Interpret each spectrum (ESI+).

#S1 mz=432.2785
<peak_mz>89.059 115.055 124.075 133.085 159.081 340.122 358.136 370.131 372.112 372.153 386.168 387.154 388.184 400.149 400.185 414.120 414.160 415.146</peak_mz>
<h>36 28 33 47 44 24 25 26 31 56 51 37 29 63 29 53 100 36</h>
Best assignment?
Ion formula probably C18H42NO10+. A better scan would help confirm this. tR 195 s.

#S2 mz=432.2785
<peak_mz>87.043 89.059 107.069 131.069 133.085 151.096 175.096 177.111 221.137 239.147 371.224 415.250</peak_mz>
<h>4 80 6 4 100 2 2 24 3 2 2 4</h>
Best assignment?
Main product ions: 177.111 C8H17O4+, 133.085 C6H13O3+, 107.069 C4H11O3+, 89.059 C4H9O2+. [M+NH4]+ of C18H38O10, probably Nonaethylene glycol, OCCOCCOCCOCCOCCOCCOCCOCCOCCO. Confidence 0.88. tR 207 s.
Ranked candidates for C18H38O10 [M+NH4]+: Nonaethylene glycol, OCCOCCOCCOCCOCCOCCOCCOCCOCCO: 0.88 | not listed: 0.12

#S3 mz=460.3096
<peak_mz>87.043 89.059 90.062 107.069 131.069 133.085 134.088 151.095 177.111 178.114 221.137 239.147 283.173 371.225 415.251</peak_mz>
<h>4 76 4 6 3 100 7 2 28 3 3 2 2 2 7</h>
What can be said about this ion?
Assigned ions: 177.111 C8H17O4+, 133.085 C6H13O3+, 89.059 C4H9O2+. Tentatively PEG-10EO, CCOCCOCCOCCOCCOCCOCCOCCOCCOCCO (C20H42O10, [M+NH4]+). Confidence 0.55. tR 208 s.
Ranked candidates for C20H42O10 [M+NH4]+: PEG-10EO, CCOCCOCCOCCOCCOCCOCCOCCOCCOCCO: 0.55 | not listed: 0.45

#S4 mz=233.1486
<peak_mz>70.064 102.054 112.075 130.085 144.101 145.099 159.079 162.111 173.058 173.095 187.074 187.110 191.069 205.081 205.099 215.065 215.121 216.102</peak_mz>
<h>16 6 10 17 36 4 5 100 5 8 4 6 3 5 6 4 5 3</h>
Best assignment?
Peaks explained: 162.111 C7H16NO3+, 144.101 C7H14NO2+, 130.085 C6H12NO2+. C10H21N2O4+; most likely C10H20N2O4 as [M+H]+. No structure assigned. Confidence 0.80. tR 211 s.

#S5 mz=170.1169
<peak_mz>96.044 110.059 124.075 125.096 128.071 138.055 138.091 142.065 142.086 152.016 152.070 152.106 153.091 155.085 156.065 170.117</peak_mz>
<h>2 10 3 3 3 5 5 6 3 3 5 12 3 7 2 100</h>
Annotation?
Fragment formulas: 152.106 C9H14NO+, 138.091 C8H12NO+, 124.075 C7H10NO+, 110.059 C6H8NO+. The ion is C9H16NO2+. tR 213 s.

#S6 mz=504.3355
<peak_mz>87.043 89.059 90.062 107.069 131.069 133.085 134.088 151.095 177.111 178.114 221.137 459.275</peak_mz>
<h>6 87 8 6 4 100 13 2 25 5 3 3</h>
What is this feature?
Peaks explained: 177.111 C8H17O4+, 133.085 C6H13O3+, 107.069 C4H11O3+, 89.059 C4H9O2+. Tentatively CCOCCOCCOCCOCCOCCOCCOCCOCCOCCOCCO (C22H46O11, [M+NH4]+). Confidence 0.63. tR 219 s.
Ranked candidates for C22H46O11 [M+NH4]+: CCOCCOCCOCCOCCOCCOCCOCCOCCOCCOCCO: 0.63 | OCCOCCOCCOCCOCCCCOCCOCCOCCOCCOCCO: 0.03 | not listed: 0.34

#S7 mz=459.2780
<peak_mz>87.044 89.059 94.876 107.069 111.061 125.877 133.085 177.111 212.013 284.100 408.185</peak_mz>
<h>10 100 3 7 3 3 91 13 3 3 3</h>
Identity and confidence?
Main product ions: 133.085 C6H13O3+, 89.059 C4H9O2+. [M+H]+ of C20H42O11, probably decaethylene glycol, OCCOCCOCCOCCOCCOCCOCCOCCOCCOCCO. Confidence 0.71. tR 219 s.
Ranked candidates for C20H42O11 [M+H]+: decaethylene glycol, OCCOCCOCCOCCOCCOCCOCCOCCOCCOCCO: 0.71 | not listed: 0.29

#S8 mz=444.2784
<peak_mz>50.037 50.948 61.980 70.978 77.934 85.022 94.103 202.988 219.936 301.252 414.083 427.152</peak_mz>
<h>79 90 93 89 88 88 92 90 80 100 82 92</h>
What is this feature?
The ion is C19H42NO10+. A better scan would help confirm this. tR 234 s.

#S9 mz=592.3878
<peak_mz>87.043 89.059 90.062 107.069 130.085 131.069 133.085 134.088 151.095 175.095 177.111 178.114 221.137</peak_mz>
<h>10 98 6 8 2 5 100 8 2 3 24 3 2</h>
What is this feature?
Assigned ions: 177.111 C8H17O4+, 133.085 C6H13O3+, 89.059 C4H9O2+, 87.043 C4H7O2+. C26H58NO13+; most likely C26H54O13 as [M+NH4]+. No structure assigned. Class: Organooxygen compounds. Confidence 0.77. tR 241 s.
Ranked candidates for C26H54O13 [M+NH4]+: CCOCCOCCOCCOCCOCCOCCOCCOCCOCCOCCOCCOCCO: 0.43 | OCCOCCOCCOCCOCCOCCCCOCCOCCOCCOCCOCCOCCO: 0.05 | not listed: 0.52

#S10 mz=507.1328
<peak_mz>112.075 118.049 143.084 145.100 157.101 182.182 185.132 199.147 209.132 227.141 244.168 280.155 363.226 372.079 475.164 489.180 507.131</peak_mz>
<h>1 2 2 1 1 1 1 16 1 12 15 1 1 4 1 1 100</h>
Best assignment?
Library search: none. Formula: undetermined. By mass alone: 145.100 C11H13+, 143.084 C11H11+, 118.049 C4H8NO3+. tR 243 s.

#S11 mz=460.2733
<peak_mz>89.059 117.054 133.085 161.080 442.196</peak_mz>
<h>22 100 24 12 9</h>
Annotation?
Fragment formulas: 133.085 C6H13O3+, 117.054 C5H9O3+. [M+NH4]+ of C19H38O11, probably COC(=O)COCCOCCOCCOCCOCCOCCOCCOCCO. Confidence 0.73. tR 248 s.
Ranked candidates for C19H38O11 [M+NH4]+: COC(=O)COCCOCCOCCOCCOCCOCCOCCOCCO: 0.73 | O=C(O)CCOCCOCCOCCOCCOCCOCCOCCOCCO: 0.05 | not listed: 0.22

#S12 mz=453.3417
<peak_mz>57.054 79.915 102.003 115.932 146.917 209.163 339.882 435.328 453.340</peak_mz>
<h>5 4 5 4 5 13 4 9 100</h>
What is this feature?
Ion formula probably C24H45N4O4+. tR 250 s.

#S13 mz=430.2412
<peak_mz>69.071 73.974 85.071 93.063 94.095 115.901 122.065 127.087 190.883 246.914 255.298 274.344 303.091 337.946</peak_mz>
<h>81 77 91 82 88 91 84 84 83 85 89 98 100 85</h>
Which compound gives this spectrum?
The ion is C21H36NO8+. A better scan would help confirm this. tR 252 s.

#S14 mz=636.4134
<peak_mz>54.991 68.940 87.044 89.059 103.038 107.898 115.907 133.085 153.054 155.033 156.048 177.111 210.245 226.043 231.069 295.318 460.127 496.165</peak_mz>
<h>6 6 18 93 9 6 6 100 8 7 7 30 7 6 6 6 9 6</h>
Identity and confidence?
Fragments: 177.111 C8H17O4+, 133.085 C6H13O3+, 89.059 C4H9O2+, 87.044 C4H7O2+. C28H62NO14+; most likely C28H58O14 as [M+NH4]+. No structure assigned. Class: Organooxygen compounds. Confidence 0.89. tR 252 s.
Ranked candidates for C28H58O14 [M+NH4]+: CCOCCOCCOCCOCCOCCOCCOCCOCCOCCOCCOCCOCCOCCO: 0.19 | OCCOCCOCCOCCOCCOCCOCCCCOCCOCCOCCOCCOCCOCCO (in silico): 0.13 | not listed: 0.68

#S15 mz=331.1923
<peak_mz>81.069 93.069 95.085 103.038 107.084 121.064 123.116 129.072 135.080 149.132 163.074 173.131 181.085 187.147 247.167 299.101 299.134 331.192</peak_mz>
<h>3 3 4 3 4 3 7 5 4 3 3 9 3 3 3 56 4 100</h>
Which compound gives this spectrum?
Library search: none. Formula: undetermined. By mass alone: 173.131 C13H17+, 123.116 C9H15+, 107.084 C8H11+. tR 255 s.

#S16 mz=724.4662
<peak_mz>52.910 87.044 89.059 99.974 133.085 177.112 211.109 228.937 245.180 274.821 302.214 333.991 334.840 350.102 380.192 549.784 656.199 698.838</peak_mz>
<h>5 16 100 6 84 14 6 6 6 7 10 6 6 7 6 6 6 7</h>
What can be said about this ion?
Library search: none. Formula: undetermined. By mass alone: 133.085 C6H13O3+, 89.059 C4H9O2+, 87.044 C4H7O2+. Possible markers: 133.085 (polyethylene glycol unit), 89.059 (polyethylene glycol unit). tR 266 s.

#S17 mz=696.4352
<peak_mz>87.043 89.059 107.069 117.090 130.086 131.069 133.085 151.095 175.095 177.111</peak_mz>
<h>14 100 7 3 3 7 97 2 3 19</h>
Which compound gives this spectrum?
Main product ions: 133.085 C6H13O3+, 89.059 C4H9O2+. [M+NH4]+ of C30H62O16, probably HO-PEG15-OH, OCCOCCOCCOCCOCCOCCOCCOCCOCCOCCOCCOCCOCCOCCOCCO. Confidence 0.89. tR 267 s.
Ranked candidates for C30H62O16 [M+NH4]+: HO-PEG15-OH, OCCOCCOCCOCCOCCOCCOCCOCCOCCOCCOCCOCCOCCOCCOCCO: 0.89 | not listed: 0.11

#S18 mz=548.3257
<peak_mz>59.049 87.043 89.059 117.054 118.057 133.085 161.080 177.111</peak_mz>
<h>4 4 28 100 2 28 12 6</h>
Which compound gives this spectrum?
Fragments: 177.111 C8H17O4+, 161.080 C7H13O4+, 133.085 C6H13O3+, 117.054 C5H9O3+, 89.059 C4H9O2+. [M+NH4]+ of C23H46O13, probably COC(=O)COCCOCCOCCOCCOCCOCCOCCOCCOCCOCCO. Class: Carboxylic acids and derivatives. Confidence 0.73. tR 269 s.
Ranked candidates for C23H46O13 [M+NH4]+: COC(=O)COCCOCCOCCOCCOCCOCCOCCOCCOCCOCCO: 0.73 | O=C(O)CCOCCOCCOCCOCCOCCOCCOCCOCCOCCOCCO: 0.04 | not listed: 0.23

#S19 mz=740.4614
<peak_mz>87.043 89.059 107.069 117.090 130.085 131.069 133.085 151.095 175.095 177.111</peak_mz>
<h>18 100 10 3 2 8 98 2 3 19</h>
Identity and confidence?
Peaks explained: 133.085 C6H13O3+, 89.059 C4H9O2+. [M+NH4]+ of C32H66O17, probably HO-PEG16-OH, OCCOCCOCCOCCOCCOCCOCCOCCOCCOCCOCCOCCOCCOCCOCCOCCO. Class: Organooxygen compounds. Confidence 0.84. tR 274 s.
Ranked candidates for C32H66O17 [M+NH4]+: HO-PEG16-OH, OCCOCCOCCOCCOCCOCCOCCOCCOCCOCCOCCOCCOCCOCCOCCOCCO: 0.84 | not listed: 0.16

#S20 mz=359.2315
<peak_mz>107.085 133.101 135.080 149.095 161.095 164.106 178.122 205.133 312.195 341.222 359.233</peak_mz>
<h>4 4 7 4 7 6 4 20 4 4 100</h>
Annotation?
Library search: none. Formula: undetermined. By mass alone: 164.106 C10H14NO+, 149.095 C10H13O+, 135.080 C9H11O+. tR 280 s.

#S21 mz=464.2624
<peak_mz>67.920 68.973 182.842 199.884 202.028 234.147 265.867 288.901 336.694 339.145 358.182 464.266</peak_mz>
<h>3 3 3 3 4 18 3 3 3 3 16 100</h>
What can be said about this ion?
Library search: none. Formula candidates: C25H38NO7+ (score 0.33, explains 42%). tR 282 s.

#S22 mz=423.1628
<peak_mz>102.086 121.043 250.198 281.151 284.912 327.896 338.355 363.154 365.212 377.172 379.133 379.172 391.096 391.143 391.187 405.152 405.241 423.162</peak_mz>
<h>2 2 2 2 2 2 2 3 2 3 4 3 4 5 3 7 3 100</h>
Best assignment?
The ion is C21H27O9+. A better scan would help confirm this. tR 299 s.

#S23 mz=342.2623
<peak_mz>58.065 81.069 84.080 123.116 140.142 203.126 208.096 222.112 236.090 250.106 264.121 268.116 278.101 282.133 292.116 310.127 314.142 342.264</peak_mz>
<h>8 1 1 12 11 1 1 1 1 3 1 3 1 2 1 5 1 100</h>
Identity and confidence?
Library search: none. Formula candidates: C19H36NO4+ (score 0.60, explains 44%). Assuming C19H36NO4+: fragments: 140.142 C9H18N+, 123.116 C9H15+, 58.065 C3H8N+. tR 303 s.

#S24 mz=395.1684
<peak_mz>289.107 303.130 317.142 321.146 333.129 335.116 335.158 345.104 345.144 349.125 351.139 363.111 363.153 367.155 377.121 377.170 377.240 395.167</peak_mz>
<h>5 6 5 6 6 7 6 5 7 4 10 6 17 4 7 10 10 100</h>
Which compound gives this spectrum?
The ion is C20H27O8+. A better scan would help confirm this. tR 304 s.

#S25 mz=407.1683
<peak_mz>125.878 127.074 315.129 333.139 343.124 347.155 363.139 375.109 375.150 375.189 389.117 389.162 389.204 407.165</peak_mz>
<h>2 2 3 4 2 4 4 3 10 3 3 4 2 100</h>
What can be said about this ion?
Ion formula probably C21H27O8+. A better scan would help confirm this. tR 310 s.

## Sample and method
Source given for the study: environmental samples
Acquired on: LTQ Orbitrap Elite
Material: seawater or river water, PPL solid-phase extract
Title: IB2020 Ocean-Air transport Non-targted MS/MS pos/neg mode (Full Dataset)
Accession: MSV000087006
